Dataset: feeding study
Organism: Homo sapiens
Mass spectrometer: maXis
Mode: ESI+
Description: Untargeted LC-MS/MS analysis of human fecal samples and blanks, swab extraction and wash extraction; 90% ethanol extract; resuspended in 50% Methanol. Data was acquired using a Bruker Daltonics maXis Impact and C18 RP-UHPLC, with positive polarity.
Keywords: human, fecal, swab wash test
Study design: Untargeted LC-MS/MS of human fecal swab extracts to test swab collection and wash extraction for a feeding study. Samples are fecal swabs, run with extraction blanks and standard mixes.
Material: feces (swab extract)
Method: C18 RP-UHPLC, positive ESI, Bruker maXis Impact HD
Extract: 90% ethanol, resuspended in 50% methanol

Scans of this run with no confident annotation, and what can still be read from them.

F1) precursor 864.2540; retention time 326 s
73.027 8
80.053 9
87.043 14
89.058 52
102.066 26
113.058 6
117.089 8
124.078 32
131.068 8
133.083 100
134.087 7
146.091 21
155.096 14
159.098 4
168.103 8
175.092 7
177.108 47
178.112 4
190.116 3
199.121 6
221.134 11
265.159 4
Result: Fragments with one fitting formula: 89.058 C4H9O2+, 87.043 C4H7O2+, 73.027 C3H5O2+.

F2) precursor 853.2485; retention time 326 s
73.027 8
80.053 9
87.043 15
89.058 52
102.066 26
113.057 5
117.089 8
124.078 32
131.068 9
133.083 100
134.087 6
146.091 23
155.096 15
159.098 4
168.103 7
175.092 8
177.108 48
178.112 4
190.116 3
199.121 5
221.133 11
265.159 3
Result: Fragments with one fitting formula: 89.058 C4H9O2+, 87.043 C4H7O2+, 73.027 C3H5O2+.

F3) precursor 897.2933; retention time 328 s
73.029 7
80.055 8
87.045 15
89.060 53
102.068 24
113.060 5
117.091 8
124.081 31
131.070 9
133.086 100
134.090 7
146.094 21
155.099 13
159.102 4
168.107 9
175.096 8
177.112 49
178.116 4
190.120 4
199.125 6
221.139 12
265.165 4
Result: Fragments with one fitting formula: 89.060 C4H9O2+, 87.045 C4H7O2+, 73.029 C3H5O2+.

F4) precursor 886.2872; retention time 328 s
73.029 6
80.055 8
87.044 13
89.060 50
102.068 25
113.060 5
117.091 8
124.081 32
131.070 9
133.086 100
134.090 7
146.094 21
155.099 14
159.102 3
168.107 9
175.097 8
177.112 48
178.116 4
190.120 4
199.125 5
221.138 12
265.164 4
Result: Fragments with one fitting formula: 89.060 C4H9O2+, 87.044 C4H7O2+, 73.029 C3H5O2+.

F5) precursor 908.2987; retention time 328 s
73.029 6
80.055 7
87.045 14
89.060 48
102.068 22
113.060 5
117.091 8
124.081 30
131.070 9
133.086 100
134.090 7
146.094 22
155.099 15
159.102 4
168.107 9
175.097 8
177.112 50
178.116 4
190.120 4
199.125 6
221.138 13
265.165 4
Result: Fragments with one fitting formula: 89.060 C4H9O2+, 87.045 C4H7O2+, 73.029 C3H5O2+.

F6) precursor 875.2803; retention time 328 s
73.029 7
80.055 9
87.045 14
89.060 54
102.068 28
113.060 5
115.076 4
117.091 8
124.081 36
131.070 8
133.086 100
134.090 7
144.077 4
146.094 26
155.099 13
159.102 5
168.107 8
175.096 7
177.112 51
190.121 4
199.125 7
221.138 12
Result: Fragments with one fitting formula: 89.060 C4H9O2+, 87.045 C4H7O2+, 73.029 C3H5O2+.

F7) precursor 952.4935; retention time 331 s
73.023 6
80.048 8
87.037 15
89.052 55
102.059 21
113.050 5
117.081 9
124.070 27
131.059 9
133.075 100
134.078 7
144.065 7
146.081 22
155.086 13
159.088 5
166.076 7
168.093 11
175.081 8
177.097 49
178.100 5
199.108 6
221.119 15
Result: Fragments with one fitting formula: 155.086 C12H11+, 146.081 C6H12NO3+.

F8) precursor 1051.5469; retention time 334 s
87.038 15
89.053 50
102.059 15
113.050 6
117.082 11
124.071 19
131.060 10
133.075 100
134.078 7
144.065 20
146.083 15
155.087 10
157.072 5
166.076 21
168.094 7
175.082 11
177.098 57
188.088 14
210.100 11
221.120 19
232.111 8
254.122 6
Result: Ion formula probably C54H83O20+. This ion alone may not settle the call. Some main peaks are unassigned, so the spectrum may be mixed.

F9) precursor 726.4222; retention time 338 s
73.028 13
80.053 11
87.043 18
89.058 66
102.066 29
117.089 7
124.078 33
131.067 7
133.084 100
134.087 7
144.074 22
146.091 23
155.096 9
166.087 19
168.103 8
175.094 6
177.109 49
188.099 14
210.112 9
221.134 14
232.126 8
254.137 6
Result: Fragments with one fitting formula: 89.058 C4H9O2+, 87.043 C4H7O2+, 73.028 C3H5O2+.

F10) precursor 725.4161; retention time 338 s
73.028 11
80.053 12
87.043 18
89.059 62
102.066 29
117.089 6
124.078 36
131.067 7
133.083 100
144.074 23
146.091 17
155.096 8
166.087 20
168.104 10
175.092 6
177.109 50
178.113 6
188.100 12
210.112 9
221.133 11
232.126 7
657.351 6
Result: Fragments with one fitting formula: 146.091 C5H12N3O2+, 89.059 C4H9O2+, 87.043 C4H7O2+, 73.028 C3H5O2+.

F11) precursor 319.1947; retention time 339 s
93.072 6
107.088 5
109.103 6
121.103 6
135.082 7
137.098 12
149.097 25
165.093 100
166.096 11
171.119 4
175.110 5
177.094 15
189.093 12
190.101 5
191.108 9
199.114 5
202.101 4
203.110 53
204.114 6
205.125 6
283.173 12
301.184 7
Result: Mass differences fit 2 H2O to 283.173. Fragments with one fitting formula: 137.098 C9H13O+, 109.103 C8H13+, 93.072 C7H9+.

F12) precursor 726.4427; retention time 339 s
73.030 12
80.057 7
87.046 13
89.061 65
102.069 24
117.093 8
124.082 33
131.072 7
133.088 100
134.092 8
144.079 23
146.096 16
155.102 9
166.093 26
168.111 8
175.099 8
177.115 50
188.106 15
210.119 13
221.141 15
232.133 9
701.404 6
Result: Fragments with one fitting formula: 89.061 C4H9O2+, 87.046 C4H7O2+, 73.030 C3H5O2+.

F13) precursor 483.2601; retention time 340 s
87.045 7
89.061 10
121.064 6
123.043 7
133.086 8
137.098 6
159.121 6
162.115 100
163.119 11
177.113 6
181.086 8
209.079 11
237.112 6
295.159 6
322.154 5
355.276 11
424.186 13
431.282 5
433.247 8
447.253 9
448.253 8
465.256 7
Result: Mass differences fit C3H9N to 424.186. Fragments with one fitting formula: 137.098 C9H13O+, 89.061 C4H9O2+, 87.045 C4H7O2+.

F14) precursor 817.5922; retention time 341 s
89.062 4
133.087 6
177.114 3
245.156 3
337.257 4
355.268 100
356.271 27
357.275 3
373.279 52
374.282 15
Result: Ion formula C48H81O10+; adduct and structure open. Some main peaks are unassigned, so the spectrum may be mixed.

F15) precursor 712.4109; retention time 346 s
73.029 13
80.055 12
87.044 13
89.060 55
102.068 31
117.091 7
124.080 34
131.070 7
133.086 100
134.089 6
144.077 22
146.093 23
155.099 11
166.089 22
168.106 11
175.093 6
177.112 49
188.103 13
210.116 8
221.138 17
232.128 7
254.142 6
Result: Fragments with one fitting formula: 89.060 C4H9O2+, 87.044 C4H7O2+, 73.029 C3H5O2+.
